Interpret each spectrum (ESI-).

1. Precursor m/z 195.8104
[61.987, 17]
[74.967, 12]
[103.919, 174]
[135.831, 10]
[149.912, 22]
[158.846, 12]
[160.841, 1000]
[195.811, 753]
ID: Likely inorganic or metal-containing ion. This scan alone may not settle the call. tR 864 s. Collision energy 30.

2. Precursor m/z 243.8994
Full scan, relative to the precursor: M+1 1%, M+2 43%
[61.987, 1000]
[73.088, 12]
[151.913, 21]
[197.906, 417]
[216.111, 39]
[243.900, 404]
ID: Likely inorganic or metal-containing ion. This scan alone may not settle the call. tR 861 s. Collision energy 30.

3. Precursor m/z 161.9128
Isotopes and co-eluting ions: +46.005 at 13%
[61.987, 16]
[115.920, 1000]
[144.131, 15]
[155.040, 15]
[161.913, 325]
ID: Likely inorganic or metal-containing ion. This scan alone may not settle the call. tR 863 s. Collision energy 30.

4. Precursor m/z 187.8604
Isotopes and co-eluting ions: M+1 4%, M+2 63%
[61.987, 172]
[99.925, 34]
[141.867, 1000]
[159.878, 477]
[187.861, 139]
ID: Likely inorganic or metal-containing ion. tR 860 s. Collision energy 30.

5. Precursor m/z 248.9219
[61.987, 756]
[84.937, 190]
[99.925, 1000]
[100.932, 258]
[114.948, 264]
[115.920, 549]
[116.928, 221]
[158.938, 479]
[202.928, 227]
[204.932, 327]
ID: Likely inorganic or metal-containing ion. tR 859 s. Collision energy 30.

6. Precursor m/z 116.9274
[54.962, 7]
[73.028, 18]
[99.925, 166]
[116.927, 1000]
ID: Likely inorganic or metal-containing ion. This scan alone may not settle the call. tR 860 s. Collision energy 30.

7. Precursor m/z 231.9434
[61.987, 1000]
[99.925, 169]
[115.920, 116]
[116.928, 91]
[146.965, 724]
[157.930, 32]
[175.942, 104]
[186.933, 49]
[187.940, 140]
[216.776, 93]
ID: Likely inorganic or metal-containing ion. tR 865 s. Collision energy 30.

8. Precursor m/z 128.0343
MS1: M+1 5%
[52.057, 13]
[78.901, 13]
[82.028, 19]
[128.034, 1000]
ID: Tentative composition C5H6NO3-. tR 863 s. Collision energy 30.

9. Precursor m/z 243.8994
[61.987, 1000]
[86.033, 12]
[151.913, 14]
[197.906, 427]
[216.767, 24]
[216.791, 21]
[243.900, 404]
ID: Likely inorganic or metal-containing ion. This scan alone may not settle the call. tR 864 s. Collision energy 30.

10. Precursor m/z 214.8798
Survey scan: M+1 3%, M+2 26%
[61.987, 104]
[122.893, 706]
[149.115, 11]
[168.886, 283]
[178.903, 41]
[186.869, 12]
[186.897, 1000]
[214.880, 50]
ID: Likely inorganic or metal-containing ion. tR 862 s. Collision energy 30.

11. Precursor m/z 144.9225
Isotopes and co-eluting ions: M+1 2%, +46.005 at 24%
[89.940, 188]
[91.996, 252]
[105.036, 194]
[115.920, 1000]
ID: Likely inorganic or metal-containing ion. tR 860 s. Collision energy 30.

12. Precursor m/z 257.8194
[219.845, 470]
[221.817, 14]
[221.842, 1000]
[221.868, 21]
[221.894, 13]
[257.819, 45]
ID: Likely inorganic or metal-containing ion. This scan alone may not settle the call. tR 861 s. Collision energy 30.

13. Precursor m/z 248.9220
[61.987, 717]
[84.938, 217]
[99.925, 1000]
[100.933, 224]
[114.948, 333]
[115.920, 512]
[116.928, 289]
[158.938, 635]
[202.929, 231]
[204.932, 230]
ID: Likely inorganic or metal-containing ion. tR 862 s. Collision energy 30.

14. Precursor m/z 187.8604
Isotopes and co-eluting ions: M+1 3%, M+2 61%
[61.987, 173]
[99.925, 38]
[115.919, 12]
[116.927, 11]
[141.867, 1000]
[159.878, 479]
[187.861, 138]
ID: Likely inorganic or metal-containing ion. tR 864 s. Collision energy 30.

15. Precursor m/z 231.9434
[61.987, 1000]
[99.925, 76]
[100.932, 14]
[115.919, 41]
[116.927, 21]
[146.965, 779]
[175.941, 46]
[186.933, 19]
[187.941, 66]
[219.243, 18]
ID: Likely inorganic or metal-containing ion. tR 860 s. Collision energy 30.

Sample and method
Sample origin: Arabidopsis thaliana
Acquired on: Thermo Q Exactive HF hybrid Orbitrap
Preparation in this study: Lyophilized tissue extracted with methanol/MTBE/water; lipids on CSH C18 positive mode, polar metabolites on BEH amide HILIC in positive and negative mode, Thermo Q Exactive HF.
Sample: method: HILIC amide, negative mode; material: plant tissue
Title: Arabidopsis Nit1 knockout metabolomics
